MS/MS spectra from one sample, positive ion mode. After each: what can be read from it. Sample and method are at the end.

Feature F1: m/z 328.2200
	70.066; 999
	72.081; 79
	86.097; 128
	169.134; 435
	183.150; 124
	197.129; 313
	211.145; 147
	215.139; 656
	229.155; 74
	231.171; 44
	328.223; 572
Fragments with one fitting formula: 86.097 C5H12N+, 72.081 C4H10N+, 70.066 C4H8N+. Often a marker: 70.066 (proline immonium); isomers are possible. RT 143 s.

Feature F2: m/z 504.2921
	86.097; 294 C5H12N+
	116.071; 370 C5H10NO2+
	164.107; 509 C10H14NO+
	194.118; 202 C11H16NO2+
	212.128; 540 C11H18NO3+
	230.139; 999 C11H20NO4+
	248.150; 261 C11H22NO5+
	277.191; 776 C16H25N2O2+
	305.186; 600
	307.203; 134 C17H27N2O3+
	325.213; 307 C17H29N2O4+
	335.197; 190
	353.207; 141 C18H29N2O5+
	420.250; 799 C22H34N3O5+ (loss of CH8O4)
	450.261; 157 C23H36N3O6+ (loss of 3 H2O)
	468.274; 107
	486.282; 352 C23H40N3O8+ (loss of H2O)
	504.293; 825 C23H42N3O9+ precursor
Ion formula probably C23H42N3O9+. Confidence 0.68. RT 144 s.

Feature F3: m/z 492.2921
	72.081; 136 C4H10N+
	86.097; 247 C5H12N+
	150.092; 218 C9H12NO+
	164.107; 217 C10H14NO+
	180.102; 123 C10H14NO2+
	194.118; 156 C11H16NO2+
	196.134; 125 C11H18NO2+
	198.113; 285 C10H16NO3+
	212.128; 157 C11H18NO3+
	230.139; 569 C11H20NO4+
	263.176; 659 C15H23N2O2+
	291.171; 313
	293.186; 205
	311.196; 207
	408.250; 882 C21H34N3O5+ (loss of CH8O4)
	438.261; 331 C22H36N3O6+ (loss of 3 H2O)
	474.283; 370 C22H40N3O8+ (loss of H2O)
	492.295; 999 C22H42N3O9+ precursor
C22H42N3O9+; most likely C22H41N3O9 as [M+H]+. No structure assigned. Confidence 0.78. RT 147 s.
Ranked candidates for C22H41N3O9 [M+H]+: CC(C)CC(NC(=O)C(NCC(=O)C(O)C(O)C(O)CO)C(C)C)C(=O)NC(C(=O)O)C(C)C (in silico) 0.12; not listed 0.88

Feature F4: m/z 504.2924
	70.066; 134 C4H8N+
	86.097; 337 C5H12N+
	116.071; 270 C5H10NO2+
	164.107; 539 C10H14NO+
	194.118; 169 C11H16NO2+
	212.129; 512 C11H18NO3+
	230.139; 999 C11H20NO4+
	248.150; 218 C11H22NO5+
	277.191; 842 C16H25N2O2+
	305.186; 682
	307.203; 140
	325.213; 357 C17H29N2O4+
	335.196; 168
	371.220; 114 C21H29N3O3+•
	420.250; 877 C22H34N3O5+ (loss of CH8O4)
	450.262; 178 C23H36N3O6+ (loss of 3 H2O)
	486.283; 337 C23H40N3O8+ (loss of H2O)
	504.294; 882 C23H42N3O9+ precursor
Ion formula probably C23H42N3O9+. Confidence 0.68. RT 148 s.

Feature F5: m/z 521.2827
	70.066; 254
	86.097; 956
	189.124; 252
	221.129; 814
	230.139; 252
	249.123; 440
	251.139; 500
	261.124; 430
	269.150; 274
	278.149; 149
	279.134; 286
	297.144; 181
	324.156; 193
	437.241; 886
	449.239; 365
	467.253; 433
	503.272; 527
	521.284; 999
Precursor loses H2O to 503.272. Fragments with one fitting formula: 86.097 C5H12N+, 70.066 C4H8N+. Often a marker: 86.097 (leucine or isoleucine immonium), 70.066 (proline immonium); isomers are possible. Ranked ion formulas (unconfirmed): C25H42N2NaO8+ 0.26. RT 150 s.

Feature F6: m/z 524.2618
	70.065; 220 C4H8N+
	72.081; 137 C4H10N+
	86.097; 139 C5H12N+
	116.071; 354 C5H10NO2+
	120.081; 174 C8H10N+
	150.092; 148 C9H12NO+
	198.092; 241 C13H12NO+
	198.113; 299 C10H16NO3+
	264.124; 526 C14H18NO4+
	297.160; 999 C18H21N2O2+
	325.155; 541
	327.171; 145 C19H23N2O3+
	345.181; 388 C19H25N2O4+
	373.176; 137 C20H25N2O5+
	440.218; 784 C24H30N3O5+ (loss of CH8O4)
	470.230; 158 C25H32N3O6+ (loss of 3 H2O)
	506.252; 377 C25H36N3O8+ (loss of H2O)
	524.260; 782 C25H38N3O9+ precursor
C25H38N3O9+; most likely C25H37N3O9 as [M+H]+. No structure assigned. Confidence 0.78. RT 151 s.
Ranked candidates for C25H37N3O9 [M+H]+: CC(C)C(NC(=O)C(Cc1ccccc1)NCC(=O)C(O)C(O)C(O)CO)C(=O)N1CCCC1C(=O)O (in silico) 0.15; not listed 0.85

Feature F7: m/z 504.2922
	86.097; 292 C5H12N+
	116.071; 304 C5H10NO2+
	164.107; 447 C10H14NO+
	194.117; 193 C11H16NO2+
	212.128; 549 C11H18NO3+
	230.139; 999 C11H20NO4+
	248.149; 206 C11H22NO5+
	277.191; 855 C16H25N2O2+
	305.186; 622
	307.200; 167
	325.212; 419 C17H29N2O4+
	335.197; 138
	343.224; 114 C17H31N2O5+
	353.207; 161 C18H29N2O5+
	420.250; 807 C22H34N3O5+ (loss of CH8O4)
	450.259; 120 C23H36N3O6+ (loss of 3 H2O)
	486.282; 330 C23H40N3O8+ (loss of H2O)
	504.292; 692 C23H42N3O9+ precursor
Ion formula probably C23H42N3O9+. Confidence 0.68. RT 152 s.

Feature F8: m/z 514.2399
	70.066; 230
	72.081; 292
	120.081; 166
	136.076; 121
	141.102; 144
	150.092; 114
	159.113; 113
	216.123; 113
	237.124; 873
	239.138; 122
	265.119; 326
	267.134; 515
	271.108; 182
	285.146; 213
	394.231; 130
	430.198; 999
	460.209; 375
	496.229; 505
Precursor loses H2O to 496.229, 3 H2O to 460.209. Ranked ion formulas (unconfirmed): C23H36N3O10+ 0.80. The first would be C23H35N3O10 as [M+H]+. Assuming C23H36N3O10+: fragment formulas: 496.229 C23H34N3O9+, 460.209 C23H30N3O7+, 430.198 C22H28N3O6+, 285.146 C13H21N2O5+, 271.108 C15H15N2O3+, 267.134 C13H19N2O4+, 265.119 C13H17N2O4+, 237.124 C12H17N2O3+, 216.123 C10H18NO4+, 159.113 C7H15N2O2+, 150.092 C9H12NO+, 141.102 C7H13N2O+, 136.076 C8H10NO+, 120.081 C8H10N+, 72.081 C4H10N+, 70.066 C4H8N+. RT 154 s.

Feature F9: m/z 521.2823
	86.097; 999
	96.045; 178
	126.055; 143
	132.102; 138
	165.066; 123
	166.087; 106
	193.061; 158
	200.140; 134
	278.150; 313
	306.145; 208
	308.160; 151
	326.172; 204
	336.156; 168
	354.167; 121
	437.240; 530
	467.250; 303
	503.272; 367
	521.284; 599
Precursor loses H2O to 503.272, 3 H2O to 467.250. Fragments with one fitting formula: 132.102 C6H14NO2+, 126.055 C6H8NO2+, 96.045 C5H6NO+, 86.097 C5H12N+. Often a marker: 86.097 (leucine or isoleucine immonium); isomers are possible. Ranked ion formulas (unconfirmed): C25H42N2NaO8+ 0.09. RT 156 s.

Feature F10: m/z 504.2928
	86.097; 325 C5H12N+
	116.071; 277 C5H10NO2+
	164.107; 394 C10H14NO+
	194.118; 142 C11H16NO2+
	212.128; 434 C11H18NO3+
	230.139; 896 C11H20NO4+
	248.150; 163 C11H22NO5+
	277.191; 999 C16H25N2O2+
	305.186; 585
	307.201; 174 C17H27N2O3+
	325.212; 431 C17H29N2O4+
	335.196; 117
	353.208; 135 C18H29N2O5+
	420.250; 894 C22H34N3O5+ (loss of CH8O4)
	450.260; 169 C23H36N3O6+ (loss of 3 H2O)
	468.270; 114 C23H38N3O7+ (loss of 2 H2O)
	486.283; 324 C23H40N3O8+ (loss of H2O)
	504.291; 630 C23H42N3O9+ precursor
Ion formula probably C23H42N3O9+. Confidence 0.68. RT 157 s.

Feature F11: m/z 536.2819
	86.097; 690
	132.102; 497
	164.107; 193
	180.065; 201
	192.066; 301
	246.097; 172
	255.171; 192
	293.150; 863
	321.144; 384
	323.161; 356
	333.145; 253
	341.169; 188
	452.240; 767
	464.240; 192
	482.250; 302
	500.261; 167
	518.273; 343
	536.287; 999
Precursor loses H2O to 518.273, 2 H2O to 500.261, 3 H2O to 482.250. Fragments with one fitting formula: 164.107 C10H14NO+, 132.102 C6H14NO2+, 86.097 C5H12N+. Often a marker: 86.097 (leucine or isoleucine immonium); isomers are possible. RT 157 s.

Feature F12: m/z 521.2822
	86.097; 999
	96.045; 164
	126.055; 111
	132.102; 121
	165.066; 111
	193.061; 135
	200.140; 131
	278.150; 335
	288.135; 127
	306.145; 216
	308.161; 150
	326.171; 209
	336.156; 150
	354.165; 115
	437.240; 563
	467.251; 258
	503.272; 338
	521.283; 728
Precursor loses H2O to 503.272, 3 H2O to 467.251. Fragments with one fitting formula: 132.102 C6H14NO2+, 126.055 C6H8NO2+, 96.045 C5H6NO+, 86.097 C5H12N+. Often a marker: 86.097 (leucine or isoleucine immonium); isomers are possible. RT 160 s.

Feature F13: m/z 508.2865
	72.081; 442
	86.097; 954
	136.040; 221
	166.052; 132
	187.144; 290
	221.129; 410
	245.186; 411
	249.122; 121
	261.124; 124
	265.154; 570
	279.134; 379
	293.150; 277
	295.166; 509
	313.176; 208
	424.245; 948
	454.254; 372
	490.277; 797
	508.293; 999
Precursor loses H2O to 490.277, 3 H2O to 454.254. Fragments with one fitting formula: 86.097 C5H12N+, 72.081 C4H10N+. Often a marker: 86.097 (leucine or isoleucine immonium); isomers are possible. RT 163 s.

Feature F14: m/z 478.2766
	86.097; 198 C5H12N+
	122.060; 157 C7H8NO+
	152.071; 153 C8H10NO2+
	154.087; 86 C8H12NO2+
	157.134; 139 C8H17N2O+
	188.092; 272 C8H14NO4+
	212.129; 107 C11H18NO3+
	235.144; 999 C13H19N2O2+
	247.145; 81 C14H19N2O2+
	263.139; 383
	265.155; 398
	275.139; 87
	283.165; 318 C14H23N2O4+
	394.234; 999 C20H32N3O5+ (loss of CH8O4)
	406.234; 120 C21H32N3O5+ (loss of H8O4)
	424.245; 359 C21H34N3O6+ (loss of 3 H2O)
	460.266; 297 C21H38N3O8+ (loss of H2O)
	478.276; 457 C21H40N3O9+ precursor
Ion formula probably C21H40N3O9+. This ion alone may not settle the call. Confidence 0.69. RT 163 s.

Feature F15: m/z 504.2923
	70.066; 238 C4H8N+
	86.097; 231 C5H12N+
	116.071; 181 C5H10NO2+
	164.107; 397 C10H14NO+
	194.118; 180 C11H16NO2+
	212.128; 342 C11H18NO3+
	229.155; 182 C11H21N2O3+
	230.139; 999 C11H20NO4+
	248.150; 130 C11H22NO5+
	261.160; 107 C15H21N2O2+
	277.191; 506 C16H25N2O2+
	305.186; 361
	325.213; 164 C17H29N2O4+
	420.250; 761 C22H34N3O5+ (loss of CH8O4)
	450.260; 127 C23H36N3O6+ (loss of 3 H2O)
	468.272; 405 C23H38N3O7+ (loss of 2 H2O)
	486.282; 315 C23H40N3O8+ (loss of H2O)
	504.293; 935 C23H42N3O9+ precursor
Ion formula probably C23H42N3O9+. Confidence 0.68. RT 165 s.

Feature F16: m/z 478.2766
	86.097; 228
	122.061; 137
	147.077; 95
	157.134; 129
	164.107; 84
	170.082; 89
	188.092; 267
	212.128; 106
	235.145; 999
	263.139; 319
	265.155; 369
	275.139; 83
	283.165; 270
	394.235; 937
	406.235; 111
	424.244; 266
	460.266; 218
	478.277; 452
Precursor loses H2O to 460.266, 3 H2O to 424.244. Fragments with one fitting formula: 170.082 C8H12NO3+, 164.107 C10H14NO+, 157.134 C8H17N2O+, 147.077 C5H11N2O3+, 122.061 C7H8NO+, 86.097 C5H12N+. Often a marker: 86.097 (leucine or isoleucine immonium); isomers are possible. RT 167 s.

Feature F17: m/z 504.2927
	70.066; 199 C4H8N+
	86.097; 218 C5H12N+
	116.071; 83 C5H10NO2+
	164.107; 310 C10H14NO+
	194.118; 172 C11H16NO2+
	212.129; 275 C11H18NO3+
	229.155; 220 C11H21N2O3+
	230.139; 845 C11H20NO4+
	248.150; 97 C11H22NO5+
	261.160; 161 C15H21N2O2+
	277.191; 222 C16H25N2O2+
	305.187; 117
	309.182; 97 C16H25N2O4+
	420.250; 593 C22H34N3O5+ (loss of CH8O4)
	450.261; 122 C23H36N3O6+ (loss of 3 H2O)
	468.272; 467 C23H38N3O7+ (loss of 2 H2O)
	486.282; 283 C23H40N3O8+ (loss of H2O)
	504.293; 999 C23H42N3O9+ precursor
Ion formula probably C23H42N3O9+. Confidence 0.56. RT 169 s.

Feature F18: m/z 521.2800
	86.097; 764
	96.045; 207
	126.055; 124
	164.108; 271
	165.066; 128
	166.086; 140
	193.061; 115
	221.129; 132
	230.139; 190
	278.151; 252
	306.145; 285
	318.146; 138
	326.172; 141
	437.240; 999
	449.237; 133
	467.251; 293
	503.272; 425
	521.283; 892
Fragments with one fitting formula: 164.108 C10H14NO+, 126.055 C6H8NO2+, 96.045 C5H6NO+, 86.097 C5H12N+. Often a marker: 86.097 (leucine or isoleucine immonium); isomers are possible. RT 170 s.

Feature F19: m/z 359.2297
	86.097; 999 C5H12N+
	87.056; 57 C3H7N2O+
	182.118; 165 C10H16NO2+
	183.113; 109 C9H15N2O2+
	200.128; 156 C10H18NO3+
	200.141; 127
	211.108; 102 C10H15N2O3+
	212.093; 98
	228.135; 540 C10H18N3O3+
	229.120; 92
	246.145; 213 C10H20N3O4+
	296.199; 88
	342.204; 55 C16H28N3O5+ (loss of NH3)
	359.227; 318 C16H31N4O5+ precursor
[M+H]+ of C16H30N4O5; a weak lead is Leu-Asn-Ile, CCC(C)C(NC(=O)C(CC(N)=O)NC(=O)C(N)CC(C)C)C(=O)O or something close to it. Confidence 0.52. RT 171 s.
Ranked candidates for C16H30N4O5 [M+H]+: Leu-Asn-Ile, CCC(C)C(NC(=O)C(CC(N)=O)NC(=O)C(N)CC(C)C)C(=O)O 0.17; Ile-Asn-Ile, CCC(C)C(N)C(=O)NC(CC(N)=O)C(=O)NC(C(=O)O)C(C)CC 0.12; Ile-Asn-Leu, CCC(C)C(N)C(=O)NC(CC(N)=O)C(=O)NC(CC(C)C)C(=O)O 0.07; Leu-Asn-Leu, CC(C)CC(N)C(=O)NC(CC(N)=O)C(=O)NC(CC(C)C)C(=O)O 0.06; not listed 0.58

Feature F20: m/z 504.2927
	70.066; 286 C4H8N+
	86.097; 161 C5H12N+
	96.045; 56 C5H6NO+
	164.107; 308 C10H14NO+
	194.118; 189 C11H16NO2+
	212.128; 207 C11H18NO3+
	229.155; 242 C11H21N2O3+
	230.139; 769 C11H20NO4+
	261.160; 154 C15H21N2O2+
	279.133; 93
	291.170; 71
	309.179; 122
	420.250; 499 C22H34N3O5+ (loss of CH8O4)
	438.224; 83 C21H32N3O7+ (loss of C2H10O2)
	450.262; 102 C23H36N3O6+ (loss of 3 H2O)
	468.273; 520 C23H38N3O7+ (loss of 2 H2O)
	486.282; 237 C23H40N3O8+ (loss of H2O)
	504.293; 999 C23H42N3O9+ precursor
Ion formula probably C23H42N3O9+. Confidence 0.56. RT 173 s.

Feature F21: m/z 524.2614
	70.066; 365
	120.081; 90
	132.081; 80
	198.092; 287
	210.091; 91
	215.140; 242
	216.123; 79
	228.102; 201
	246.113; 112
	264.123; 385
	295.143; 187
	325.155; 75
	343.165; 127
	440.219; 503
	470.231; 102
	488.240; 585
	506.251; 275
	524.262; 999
Precursor loses H2O to 506.251, 2 H2O to 488.240, 3 H2O to 470.231. Ranked ion formulas (unconfirmed): C25H38N3O9+ 0.73. The first would be C25H37N3O9 as [M+H]+. Assuming C25H38N3O9+: fragments: 506.251 C25H36N3O8+, 488.240 C25H34N3O7+, 470.231 C25H32N3O6+, 440.219 C24H30N3O5+, 343.165 C19H23N2O4+, 264.123 C14H18NO4+, 246.113 C14H16NO3+, 228.102 C14H14NO2+, 216.123 C10H18NO4+, 215.140 C10H19N2O3+, 210.091 C14H12NO+, 198.092 C13H12NO+, 132.081 C9H10N+, 120.081 C8H10N+, 70.066 C4H8N+. RT 175 s.

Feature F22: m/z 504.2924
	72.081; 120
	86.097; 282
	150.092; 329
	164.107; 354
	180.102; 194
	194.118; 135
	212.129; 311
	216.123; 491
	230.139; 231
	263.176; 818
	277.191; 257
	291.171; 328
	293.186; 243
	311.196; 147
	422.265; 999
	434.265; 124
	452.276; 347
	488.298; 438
Fragments with one fitting formula: 164.107 C10H14NO+, 150.092 C9H12NO+, 86.097 C5H12N+, 72.081 C4H10N+. Often a marker: 86.097 (leucine or isoleucine immonium); isomers are possible. Ranked ion formulas (unconfirmed): C23H42N3O9+ 0.30. RT 177 s.

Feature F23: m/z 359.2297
	86.097; 903 C5H12N+
	87.056; 64 C3H7N2O+
	132.102; 62 C6H14NO2+
	138.092; 51 C8H12NO+
	141.103; 100 C7H13N2O+
	155.118; 201 C8H15N2O+
	182.118; 392 C10H16NO2+
	183.113; 275 C9H15N2O2+
	200.126; 332
	200.143; 999 C14H18N+
	228.135; 862 C10H18N3O3+
	245.186; 76 C12H25N2O3+
	325.176; 74
	342.204; 87 C16H28N3O5+ (loss of NH3)
[M+H]+ of C16H30N4O5; a weak lead is Asn-Leu-Ile, CCC(C)C(NC(=O)C(CC(C)C)NC(=O)C(N)CC(N)=O)C(=O)O or something close to it. Class: Polypeptides. Confidence 0.52. RT 178 s.

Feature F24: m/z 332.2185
	60.045; 57 C2H6NO+
	86.097; 464 C5H12N+
	87.056; 48 C3H7N2O+
	132.102; 54 C6H14NO2+
	173.129; 999 C8H17N2O2+
	201.124; 539 C9H17N2O3+
[M+H]+ of C15H29N3O5; a weak lead is Ser-Ile-Leu, CCC(C)C(NC(=O)C(N)CO)C(=O)NC(CC(C)C)C(=O)O or something close to it. Class: Carboxylic acids and derivatives. Confidence 0.51. RT 180 s.
Ranked candidates for C15H29N3O5 [M+H]+: Ser-Ile-Ile, CCC(C)C(NC(=O)C(NC(=O)C(N)CO)C(C)CC)C(=O)O 0.16; Ser-Ile-Leu, CCC(C)C(NC(=O)C(N)CO)C(=O)NC(CC(C)C)C(=O)O 0.10; Ser-Leu-Leu, CC(C)CC(NC(=O)C(CC(C)C)NC(=O)C(N)CO)C(=O)O 0.04; Ser-Leu-Ile, CCC(C)C(NC(=O)C(CC(C)C)NC(=O)C(N)CO)C(=O)O 0.04; not listed 0.66

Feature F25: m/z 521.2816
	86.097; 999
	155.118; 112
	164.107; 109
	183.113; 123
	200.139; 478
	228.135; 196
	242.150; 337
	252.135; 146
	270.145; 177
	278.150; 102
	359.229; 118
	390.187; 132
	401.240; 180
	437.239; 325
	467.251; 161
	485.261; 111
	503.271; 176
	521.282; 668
Precursor loses H2O to 503.271, 2 H2O to 485.261, 3 H2O to 467.251, C6H10O5 to 359.229. Fragments with one fitting formula: 164.107 C10H14NO+, 155.118 C8H15N2O+, 86.097 C5H12N+. Often a marker: 86.097 (leucine or isoleucine immonium); isomers are possible. Ranked ion formulas (unconfirmed): C22H41N4O10+ 0.33. RT 181 s.

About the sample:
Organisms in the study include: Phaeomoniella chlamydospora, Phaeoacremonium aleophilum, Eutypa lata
Instrument: Q Exactive
Sample metadata: material: fungal culture extract
Study: Fungal Siderophores
Accession: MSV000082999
